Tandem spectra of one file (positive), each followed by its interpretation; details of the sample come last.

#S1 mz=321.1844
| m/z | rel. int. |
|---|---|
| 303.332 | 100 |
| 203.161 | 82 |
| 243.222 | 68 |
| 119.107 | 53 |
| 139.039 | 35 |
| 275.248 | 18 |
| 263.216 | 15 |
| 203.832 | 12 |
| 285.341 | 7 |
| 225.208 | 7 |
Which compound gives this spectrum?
Composition C22H25O2+; not identified further. This scan alone may not settle the call. Much of the strong signal is not assigned to this ion. Observed at 831 s.

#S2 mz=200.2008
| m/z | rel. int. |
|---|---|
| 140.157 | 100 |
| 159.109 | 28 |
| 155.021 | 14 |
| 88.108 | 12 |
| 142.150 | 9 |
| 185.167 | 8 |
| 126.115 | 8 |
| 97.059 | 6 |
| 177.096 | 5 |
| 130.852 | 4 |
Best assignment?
Best ion formula, uncertain: C12H26NO+. Observed at 836 s.

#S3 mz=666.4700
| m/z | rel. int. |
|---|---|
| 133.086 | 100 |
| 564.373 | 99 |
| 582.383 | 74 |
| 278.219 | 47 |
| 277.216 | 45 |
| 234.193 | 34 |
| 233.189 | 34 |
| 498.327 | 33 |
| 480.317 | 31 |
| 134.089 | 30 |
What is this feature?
Best ion formula, uncertain: C34H66NO11+. What was isolated is the M+2 isotope of that ion. Observed at 832 s.

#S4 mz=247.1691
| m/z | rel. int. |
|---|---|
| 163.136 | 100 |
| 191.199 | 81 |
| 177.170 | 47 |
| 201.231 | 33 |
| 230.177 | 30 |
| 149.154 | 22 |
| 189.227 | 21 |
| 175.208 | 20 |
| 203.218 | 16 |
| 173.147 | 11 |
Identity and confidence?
Composition C16H23O2+; not identified further. This scan alone may not settle the call. Much of the strong signal is not assigned to this ion. Observed at 825 s.

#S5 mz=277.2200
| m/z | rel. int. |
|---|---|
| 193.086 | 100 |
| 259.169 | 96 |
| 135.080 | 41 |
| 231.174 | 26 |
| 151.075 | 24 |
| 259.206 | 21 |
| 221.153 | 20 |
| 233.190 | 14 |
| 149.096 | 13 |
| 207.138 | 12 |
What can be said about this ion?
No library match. Formula: undetermined. Observed at 828 s.

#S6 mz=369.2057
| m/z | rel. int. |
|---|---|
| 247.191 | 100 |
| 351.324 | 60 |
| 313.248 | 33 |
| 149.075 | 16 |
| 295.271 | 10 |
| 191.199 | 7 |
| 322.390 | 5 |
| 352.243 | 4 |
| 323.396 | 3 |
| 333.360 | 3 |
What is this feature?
Composition C23H29O4+; not identified further. This scan alone may not settle the call. Much of the strong signal is not assigned to this ion. Observed at 827 s.

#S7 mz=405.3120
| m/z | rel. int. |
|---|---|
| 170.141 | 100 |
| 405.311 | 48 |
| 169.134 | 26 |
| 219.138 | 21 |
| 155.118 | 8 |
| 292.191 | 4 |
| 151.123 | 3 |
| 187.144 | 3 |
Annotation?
Best ion formula, uncertain: C24H41N2O3+. This scan alone may not settle the call. Observed at 821 s.

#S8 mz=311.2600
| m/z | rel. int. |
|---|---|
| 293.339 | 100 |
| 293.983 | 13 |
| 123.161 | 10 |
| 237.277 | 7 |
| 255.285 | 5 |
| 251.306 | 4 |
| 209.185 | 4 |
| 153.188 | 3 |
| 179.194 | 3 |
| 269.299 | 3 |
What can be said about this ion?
Best ion formula, uncertain: C19H35O3+. This scan alone may not settle the call. Much of the strong signal is not assigned to this ion. Observed at 838 s.

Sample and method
Sample origin: Homo sapiens
Acquired on: LTQ Orbitrap Velos
Material: primary human airway epithelial cells
Time: 36 h
Treatment: mock infection
Method: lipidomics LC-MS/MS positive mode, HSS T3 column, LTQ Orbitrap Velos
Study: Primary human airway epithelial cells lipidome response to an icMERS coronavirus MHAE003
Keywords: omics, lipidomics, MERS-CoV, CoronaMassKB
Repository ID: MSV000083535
